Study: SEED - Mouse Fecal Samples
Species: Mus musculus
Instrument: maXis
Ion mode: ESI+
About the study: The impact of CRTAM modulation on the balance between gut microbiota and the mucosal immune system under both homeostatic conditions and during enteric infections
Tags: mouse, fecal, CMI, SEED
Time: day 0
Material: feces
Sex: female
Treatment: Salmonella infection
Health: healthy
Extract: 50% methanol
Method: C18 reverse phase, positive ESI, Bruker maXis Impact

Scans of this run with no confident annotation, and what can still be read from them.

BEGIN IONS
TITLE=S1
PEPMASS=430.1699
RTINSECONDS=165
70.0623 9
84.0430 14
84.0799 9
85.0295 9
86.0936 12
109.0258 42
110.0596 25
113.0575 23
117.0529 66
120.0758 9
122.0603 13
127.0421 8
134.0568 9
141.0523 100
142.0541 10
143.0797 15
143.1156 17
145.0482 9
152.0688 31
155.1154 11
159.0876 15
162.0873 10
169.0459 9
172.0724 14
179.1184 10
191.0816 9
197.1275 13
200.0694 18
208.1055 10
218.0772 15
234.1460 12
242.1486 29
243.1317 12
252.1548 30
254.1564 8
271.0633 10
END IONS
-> Ion C19H28NO10+, likely [M+H]+ of C19H27NO10; structure open. (p = 0.86).
Assigned peaks: 84.0430 C4H6NO+; 84.0799 C5H10N+; 109.0258 C6H5O2+; 110.0596 C6H8NO+; 113.0575 C6H9O2+; 117.0529 C5H9O3+; 122.0603 C7H8NO+; 141.0523 C7H9O3+; 145.0482 C6H9O4+; 152.0688 C8H10NO2+; 172.0724 C11H10NO+; 200.0694 C12H10NO2+; 218.0772 C12H12NO3+; 234.1460 C14H20NO2+ (C5H8O8 lost); 271.0633 C8H15O10+ (C11H13N lost)

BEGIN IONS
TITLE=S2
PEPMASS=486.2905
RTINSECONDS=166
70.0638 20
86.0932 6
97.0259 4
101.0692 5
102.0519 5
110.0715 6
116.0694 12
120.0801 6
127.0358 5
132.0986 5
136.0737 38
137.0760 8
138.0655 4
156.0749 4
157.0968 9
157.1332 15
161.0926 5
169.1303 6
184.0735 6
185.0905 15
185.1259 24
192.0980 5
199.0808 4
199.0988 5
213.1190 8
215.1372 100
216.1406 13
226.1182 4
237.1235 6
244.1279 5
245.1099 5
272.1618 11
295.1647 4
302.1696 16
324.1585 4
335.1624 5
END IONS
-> Ion C22H40N5O7+, likely [M+H]+ of C22H39N5O7; structure open. Class: Polypeptides. (p = 0.83).
Assigned peaks: 70.0638 C4H8N+; 101.0692 C4H9N2O+; 116.0694 C5H10NO2+; 120.0801 C8H10N+; 136.0737 C8H10NO+; 138.0655 C6H8N3O+; 156.0749 C6H10N3O2+; 157.0968 C7H13N2O2+; 157.1332 C8H17N2O+; 184.0735 C12H10NO+; 185.0905 C8H13N2O3+; 185.1259 C9H17N2O2+; 213.1190 C5H17N4O5+; 215.1372 C10H19N2O3+; 244.1279 C10H18N3O4+; 245.1099 C10H17N2O5+; 302.1696 C13H24N3O5+ (C9H16N2O2 lost); 324.1585 C20H22NO3+ (C2H18N4O4 lost)

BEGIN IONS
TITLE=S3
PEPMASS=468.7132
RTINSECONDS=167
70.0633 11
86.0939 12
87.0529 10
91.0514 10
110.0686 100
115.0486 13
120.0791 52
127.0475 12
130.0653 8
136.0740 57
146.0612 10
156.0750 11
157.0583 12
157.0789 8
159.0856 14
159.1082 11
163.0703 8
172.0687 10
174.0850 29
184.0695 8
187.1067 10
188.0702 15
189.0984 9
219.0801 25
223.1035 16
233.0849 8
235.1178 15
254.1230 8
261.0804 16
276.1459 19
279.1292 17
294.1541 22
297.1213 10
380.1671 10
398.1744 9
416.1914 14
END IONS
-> By mass alone: 87.0529 C3H7N2O+, 70.0633 C4H8N+. No confident formula. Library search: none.

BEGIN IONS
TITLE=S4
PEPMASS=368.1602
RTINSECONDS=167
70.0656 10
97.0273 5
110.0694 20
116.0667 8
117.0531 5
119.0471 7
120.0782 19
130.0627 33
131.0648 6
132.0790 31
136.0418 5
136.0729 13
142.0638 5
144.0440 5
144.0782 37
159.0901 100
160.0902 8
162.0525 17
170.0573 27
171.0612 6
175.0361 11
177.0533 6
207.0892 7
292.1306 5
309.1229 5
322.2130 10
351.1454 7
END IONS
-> Tentatively Tryptophyltyrosine, NC(Cc1c[nH]c2ccccc12)C(=O)NC(Cc1ccc(O)cc1)C(=O)O or a related isomer (C20H21N3O4, [M+H]+). Class: Carboxylic acids and derivatives. (p = 0.68).
Possible structures for C20H21N3O4 [M+H]+ (probability): Tryptophyltyrosine, NC(Cc1c[nH]c2ccccc12)C(=O)NC(Cc1ccc(O)cc1)C(=O)O, p=0.68; YW dipeptide, NC(Cc1ccc(O)cc1)C(=O)NC(Cc1c[nH]c2ccccc12)C(=O)O, p=0.04; none of these, p=0.28
Assigned peaks: 70.0656 C4H8N+; 97.0273 C5H5O2+; 110.0694 C5H8N3+; 117.0531 C5H9O3+; 119.0471 C8H7O+; 120.0782 C8H10N+; 130.0627 C9H8N+; 132.0790 C9H10N+; 136.0729 C8H10NO+; 142.0638 C10H8N+; 144.0440 C9H6NO+; 144.0782 C10H10N+; 159.0901 C10H11N2+; 162.0525 C9H8NO2+; 170.0573 C11H8NO+ (C9H14N2O3 lost); 177.0533 C10H9O3+ (C10H13N3O lost); 207.0892 C14H11N2+ (C6H11NO4 lost); 292.1306 C19H18NO2+ (CH4N2O2 lost); 309.1229 C18H17N2O3+ (C2H5NO lost)

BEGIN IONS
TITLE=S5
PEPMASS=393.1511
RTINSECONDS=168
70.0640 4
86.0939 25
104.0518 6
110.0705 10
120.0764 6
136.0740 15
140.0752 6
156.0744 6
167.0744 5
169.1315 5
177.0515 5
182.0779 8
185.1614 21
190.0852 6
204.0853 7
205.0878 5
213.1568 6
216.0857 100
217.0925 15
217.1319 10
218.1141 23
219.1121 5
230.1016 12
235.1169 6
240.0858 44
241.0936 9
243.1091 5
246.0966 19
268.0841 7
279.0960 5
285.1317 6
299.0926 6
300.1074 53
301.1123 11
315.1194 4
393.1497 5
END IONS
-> Tentatively COC(=O)NC(C(=O)OC)C(O)Cc1c(C)nc2n(C)c3nc[nH]c3c(=O)n12 (C16H20N6O6, [M+H]+). (p = 0.51).
Possible structures for C16H20N6O6 [M+H]+ (probability): COC(=O)NC(C(=O)OC)C(O)Cc1c(C)nc2n(C)c3nc[nH]c3c(=O)n12, p=0.51; none of these, p=0.49
Assigned peaks: 70.0640 C4H8N+; 86.0939 C5H12N+; 110.0705 C5H8N3+; 120.0764 C3H10N3O2+; 136.0740 C8H10NO+; 156.0744 C6H10N3O2+; 169.1315 C9H17N2O+; 190.0852 C11H12NO2+; 217.1319 C13H17N2O+ (C3H4N4O5 lost); 219.1121 C12H15N2O2+ (C4H6N4O4 lost); 241.0936 C14H13N2O2+ (C2H8N4O4 lost); 299.0926 C11H15N4O6+ (C5H6N2 lost); 300.1074 C14H14N5O3+ (C2H7NO3 lost); 315.1194 C14H15N6O3+ (C2H6O3 lost); 393.1497 C16H21N6O6+ (precursor)

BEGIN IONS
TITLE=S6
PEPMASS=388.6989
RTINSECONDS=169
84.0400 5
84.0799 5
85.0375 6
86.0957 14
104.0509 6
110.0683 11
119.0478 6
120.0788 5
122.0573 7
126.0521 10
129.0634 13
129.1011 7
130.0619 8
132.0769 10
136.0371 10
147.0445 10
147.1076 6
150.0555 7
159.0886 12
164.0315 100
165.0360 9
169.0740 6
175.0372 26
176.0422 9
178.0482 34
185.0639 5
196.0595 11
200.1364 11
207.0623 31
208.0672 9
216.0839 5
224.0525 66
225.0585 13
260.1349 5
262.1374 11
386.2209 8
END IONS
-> By mass alone: 86.0957 C5H12N+, 85.0375 C3H5N2O+. No confident formula. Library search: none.

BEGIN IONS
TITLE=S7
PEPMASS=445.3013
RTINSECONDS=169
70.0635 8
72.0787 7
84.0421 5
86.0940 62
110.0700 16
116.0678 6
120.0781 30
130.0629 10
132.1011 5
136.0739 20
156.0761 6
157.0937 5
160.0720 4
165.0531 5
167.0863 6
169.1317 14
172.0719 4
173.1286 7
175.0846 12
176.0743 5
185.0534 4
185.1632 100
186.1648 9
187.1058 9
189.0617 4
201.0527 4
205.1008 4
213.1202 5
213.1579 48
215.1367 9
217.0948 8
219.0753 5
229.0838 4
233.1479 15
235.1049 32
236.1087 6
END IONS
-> Ion C21H41N4O6+, likely [M+H]+ of C21H40N4O6; structure open. A better scan would help confirm this. (p = 0.91).
Assigned peaks: 70.0635 C4H8N+; 72.0787 C4H10N+; 86.0940 C5H12N+; 110.0700 C5H8N3+; 120.0781 C8H10N+; 130.0629 C9H8N+; 132.1011 C6H14NO2+; 136.0739 C8H10NO+; 156.0761 C6H10N3O2+; 165.0531 C9H9O3+; 169.1317 C9H17N2O+; 175.0846 C10H11N2O+; 185.0534 C7H9N2O4+; 185.1632 C10H21N2O+; 187.1058 C8H15N2O3+; 201.0527 C12H9O3+; 205.1008 C16H13+; 213.1202 C10H17N2O3+; 213.1579 C11H21N2O2+; 215.1367 C10H19N2O3+; 217.0948 C12H13N2O2+; 219.0753 C11H11N2O3+; 229.0838 C14H13O3+; 233.1479 C10H21N2O4+; 235.1049 C12H15N2O3+

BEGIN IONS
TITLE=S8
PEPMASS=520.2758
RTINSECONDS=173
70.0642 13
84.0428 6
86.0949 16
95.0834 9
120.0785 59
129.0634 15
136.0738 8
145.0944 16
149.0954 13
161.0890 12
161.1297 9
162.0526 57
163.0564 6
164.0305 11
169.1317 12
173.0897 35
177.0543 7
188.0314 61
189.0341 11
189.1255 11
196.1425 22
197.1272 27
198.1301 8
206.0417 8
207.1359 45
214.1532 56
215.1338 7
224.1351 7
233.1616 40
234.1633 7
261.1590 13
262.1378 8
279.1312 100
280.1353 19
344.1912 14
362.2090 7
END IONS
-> By mass alone: 161.0890 C6H13N2O3+, 145.0944 C6H13N2O2+, 86.0949 C5H12N+, 70.0642 C4H8N+. No confident formula. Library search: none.

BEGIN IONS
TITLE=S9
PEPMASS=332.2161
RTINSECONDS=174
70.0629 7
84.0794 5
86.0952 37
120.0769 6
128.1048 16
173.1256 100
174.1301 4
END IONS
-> Tentatively Ser-Ile-Leu, CCC(C)C(NC(=O)C(N)CO)C(=O)NC(CC(C)C)C(=O)O or a related isomer (C15H29N3O5, [M+H]+). Class: Carboxylic acids and derivatives. (p = 0.51).
Possible structures for C15H29N3O5 [M+H]+ (probability): Ser-Ile-Ile, CCC(C)C(NC(=O)C(NC(=O)C(N)CO)C(C)CC)C(=O)O, p=0.16; Ser-Ile-Leu, CCC(C)C(NC(=O)C(N)CO)C(=O)NC(CC(C)C)C(=O)O, p=0.10; Ser-Leu-Leu, CC(C)CC(NC(=O)C(CC(C)C)NC(=O)C(N)CO)C(=O)O, p=0.04; Ser-Leu-Ile, CCC(C)C(NC(=O)C(CC(C)C)NC(=O)C(N)CO)C(=O)O, p=0.04; none of these, p=0.66
Assigned peaks: 70.0629 C4H8N+; 84.0794 C5H10N+; 86.0952 C5H12N+; 128.1048 C7H14NO+; 173.1256 C8H17N2O2+ (C7H13NO3 lost)

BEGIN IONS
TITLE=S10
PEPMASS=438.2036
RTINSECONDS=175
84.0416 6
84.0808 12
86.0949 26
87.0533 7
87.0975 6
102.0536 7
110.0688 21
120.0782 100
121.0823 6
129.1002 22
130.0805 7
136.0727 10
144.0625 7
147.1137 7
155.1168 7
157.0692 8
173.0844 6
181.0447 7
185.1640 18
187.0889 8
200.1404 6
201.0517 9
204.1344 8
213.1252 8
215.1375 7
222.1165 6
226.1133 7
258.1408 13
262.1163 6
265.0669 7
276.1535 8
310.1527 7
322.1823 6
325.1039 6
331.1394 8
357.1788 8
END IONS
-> Neutral losses: C6H12O6 to 258.1408. By mass alone: 102.0536 C4H8NO2+, 87.0533 C3H7N2O+, 86.0949 C5H12N+, 84.0808 C5H10N+. Ranked ion formulas (unconfirmed): C21H32N3O5S+ 0.10. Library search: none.

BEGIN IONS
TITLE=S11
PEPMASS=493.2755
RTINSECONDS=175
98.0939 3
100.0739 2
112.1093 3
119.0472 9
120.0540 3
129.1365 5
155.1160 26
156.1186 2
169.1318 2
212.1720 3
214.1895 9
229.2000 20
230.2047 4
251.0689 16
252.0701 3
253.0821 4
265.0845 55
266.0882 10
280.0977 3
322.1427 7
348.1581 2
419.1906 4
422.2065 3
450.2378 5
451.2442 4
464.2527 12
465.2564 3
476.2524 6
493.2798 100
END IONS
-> Tentatively O=C1C2c3cc(ccc3OC2c2ccc(O)cc2)C2CC(O)=NCCCN1CCCCNCCCN2 or a related isomer (C28H36N4O4, [M+H]+). (p = 0.51).
Possible structures for C28H36N4O4 [M+H]+ (probability): O=C1C2c3cc(ccc3OC2c2ccc(O)cc2)C2CC(O)=NCCCN1CCCCNCCCN2, p=0.35; O=C1CC2NCCCNCCCCN(CCCN1)C(=O)C=Cc1ccc(O)c(c1)Oc1ccc2cc1, p=0.12; O=C1CC2NCCCNCCCCN(CCCN1)C(=O)C1c3c(cccc32)OC1c1ccc(O)cc1, p=0.11; O=C1CC2NCCCCNCCCN(CCCN1)C(=O)C1c3cc2ccc3OC1c1ccc(O)cc1, p=0.06; none of these, p=0.36
Assigned peaks: 98.0939 C6H12N+; 100.0739 C5H10NO+; 119.0472 C8H7O+; 120.0540 C6H6N3+; 129.1365 C7H17N2+; 155.1160 C8H15N2O+; 169.1318 C9H17N2O+; 212.1720 C11H22N3O+; 214.1895 C11H24N3O+; 229.2000 C11H25N4O+; 251.0689 C16H11O3+; 253.0821 C16H13O3+; 265.0845 C17H13O3+; 322.1427 C20H20NO3+ (C8H17N3O lost); 348.1581 C22H22NO3+ (C6H15N3O lost); 419.1906 C25H27N2O4+ (C3H10N2 lost); 450.2378 C26H32N3O4+ (C2H5N lost); 464.2527 C27H34N3O4+ (CH3N lost); 476.2524 C28H34N3O4+ (NH3 lost); 493.2798 C28H37N4O4+ (precursor)

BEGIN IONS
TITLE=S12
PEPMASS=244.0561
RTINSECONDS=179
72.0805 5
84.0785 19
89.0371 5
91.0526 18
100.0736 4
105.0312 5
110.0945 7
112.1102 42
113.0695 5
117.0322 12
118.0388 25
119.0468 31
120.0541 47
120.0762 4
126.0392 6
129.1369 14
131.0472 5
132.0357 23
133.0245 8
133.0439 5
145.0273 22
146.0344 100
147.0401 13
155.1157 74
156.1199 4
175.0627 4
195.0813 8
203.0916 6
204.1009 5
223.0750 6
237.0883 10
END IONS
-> The ion is C11H11NNaO4+. Another ion of the same compound would help confirm this.

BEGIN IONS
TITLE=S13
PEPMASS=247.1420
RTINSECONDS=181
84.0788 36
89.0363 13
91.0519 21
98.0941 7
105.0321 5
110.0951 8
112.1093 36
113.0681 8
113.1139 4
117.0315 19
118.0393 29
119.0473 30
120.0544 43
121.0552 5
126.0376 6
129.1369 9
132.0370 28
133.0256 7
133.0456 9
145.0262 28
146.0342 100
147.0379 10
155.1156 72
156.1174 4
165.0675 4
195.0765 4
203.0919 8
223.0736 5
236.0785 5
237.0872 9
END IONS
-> By mass alone: 129.1369 C7H17N2+, 112.1093 C7H14N+, 98.0941 C6H12N+, 84.0788 C5H10N+. Ranked ion formulas (unconfirmed): C14H19N2O2+ 0.35. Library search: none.

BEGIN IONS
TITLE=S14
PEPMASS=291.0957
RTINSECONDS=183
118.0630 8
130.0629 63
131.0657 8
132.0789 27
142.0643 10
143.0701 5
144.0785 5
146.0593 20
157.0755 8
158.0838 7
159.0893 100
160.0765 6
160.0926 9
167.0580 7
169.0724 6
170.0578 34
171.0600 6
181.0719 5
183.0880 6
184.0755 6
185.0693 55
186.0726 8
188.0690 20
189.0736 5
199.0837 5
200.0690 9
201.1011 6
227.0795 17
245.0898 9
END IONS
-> Tentatively Malonyltryptophan, O=C(O)CC(=O)NC(Cc1c[nH]c2ccccc12)C(=O)O (C14H14N2O5, [M+H]+). Class: Carboxylic acids and derivatives. (p = 0.66).
Possible structures for C14H14N2O5 [M+H]+ (probability): Malonyltryptophan, O=C(O)CC(=O)NC(Cc1c[nH]c2ccccc12)C(=O)O, p=0.66; none of these, p=0.34
Assigned peaks: 118.0630 C8H8N+ (C6H7NO5 lost); 130.0629 C9H8N+ (C5H7NO5 lost); 132.0789 C9H10N+ (C5H5NO5 lost); 142.0643 C10H8N+ (C4H7NO5 lost); 144.0785 C10H10N+ (C4H5NO5 lost); 146.0593 C9H8NO+ (C5H7NO4 lost); 157.0755 C10H9N2+ (C4H6O5 lost); 159.0893 C10H11N2+ (C4H4O5 lost); 167.0580 C11H7N2+ (C3H8O5 lost); 170.0578 C11H8NO+ (C3H7NO4 lost); 184.0755 C12H10NO+ (C2H5NO4 lost); 185.0693 C11H9N2O+ (C3H6O4 lost); 188.0690 C11H10NO2+ (C3H5NO3 lost); 199.0837 C12H11N2O+ (C2H4O4 lost); 200.0690 C12H10NO2+ (C2H5NO3 lost); 201.1011 C12H13N2O+ (C2H2O4 lost); 227.0795 C13H11N2O2+ (CH2O2 + H2O lost); 245.0898 C13H13N2O3+ (CH2O2 lost)

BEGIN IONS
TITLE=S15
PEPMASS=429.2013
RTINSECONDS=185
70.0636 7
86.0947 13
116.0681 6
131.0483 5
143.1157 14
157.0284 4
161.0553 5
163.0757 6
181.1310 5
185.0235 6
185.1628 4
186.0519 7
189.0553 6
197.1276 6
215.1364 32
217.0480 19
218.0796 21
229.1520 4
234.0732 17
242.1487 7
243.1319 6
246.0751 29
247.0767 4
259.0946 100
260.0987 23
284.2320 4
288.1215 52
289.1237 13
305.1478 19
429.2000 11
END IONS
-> Best ion formula, uncertain: C23H29N2O6+. A better scan would help confirm this. (p = 0.75).
Assigned peaks: 70.0636 C4H8N+; 86.0947 C5H12N+; 116.0681 C5H10NO2+; 131.0483 C9H7O+; 143.1157 C7H15N2O+; 161.0553 C5H9N2O4+; 181.1310 C10H17N2O+; 185.1628 C10H21N2O+; 186.0519 C11H8NO2+; 197.1276 C10H17N2O2+; 215.1364 C10H19N2O3+; 217.0480 C12H9O4+; 218.0796 C12H12NO3+; 229.1520 C11H21N2O3+; 234.0732 C12H12NO4+ (C11H17NO2 lost); 243.1319 C11H19N2O4+ (C12H10O2 lost); 246.0751 C13H12NO4+ (C10H17NO2 lost); 259.0946 C15H15O4+ (C8H14N2O2 lost); 288.1215 C16H18NO4+ (C7H11NO2 lost); 429.2000 C23H29N2O6+ (precursor)

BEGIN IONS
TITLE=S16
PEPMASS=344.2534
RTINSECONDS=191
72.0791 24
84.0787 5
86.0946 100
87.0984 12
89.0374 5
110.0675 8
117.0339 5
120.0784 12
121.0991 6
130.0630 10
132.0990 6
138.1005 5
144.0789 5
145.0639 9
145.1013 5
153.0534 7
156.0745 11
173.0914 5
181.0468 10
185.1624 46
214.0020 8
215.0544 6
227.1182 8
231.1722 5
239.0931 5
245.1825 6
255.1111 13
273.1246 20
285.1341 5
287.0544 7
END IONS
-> Ion C17H34N3O4+, likely [M+H]+ of C17H33N3O4; structure open. (p = 0.75).
Possible structures for C17H33N3O4 [M+H]+ (probability): Leu-Val-Ile, CCC(C)C(NC(=O)C(NC(=O)C(N)CC(C)C)C(C)C)C(=O)O, p=0.20; Ile-Val-Leu, CCC(C)C(N)C(=O)NC(C(=O)NC(CC(C)C)C(=O)O)C(C)C, p=0.07; Val-Ile-Ile, CCC(C)C(NC(=O)C(NC(=O)C(N)C(C)C)C(C)CC)C(=O)O, p=0.06; none of these, p=0.67
Assigned peaks: 72.0791 C4H10N+; 84.0787 C5H10N+; 86.0946 C5H12N+; 89.0374 C7H5+; 117.0339 C8H5O+; 120.0784 C8H10N+; 121.0991 C9H13+; 130.0630 C9H8N+; 132.0990 C6H14NO2+; 138.1005 C7H12N3+; 144.0789 C10H10N+; 145.0639 C10H9O+ (C7H25N3O3 lost); 145.1013 C11H13+ (C6H21N3O4 lost); 153.0534 C8H9O3+ (C9H25N3O lost); 156.0745 C6H10N3O2+ (C11H24O2 lost); 173.0914 C7H13N2O3+ (C10H21NO lost); 181.0468 C9H9O4+ (C8H25N3 lost); 185.1624 C10H21N2O+ (C7H13NO3 lost); 231.1722 C16H23O+ (CH11N3O3 lost); 245.1825 C12H25N2O3+ (C5H9NO lost)
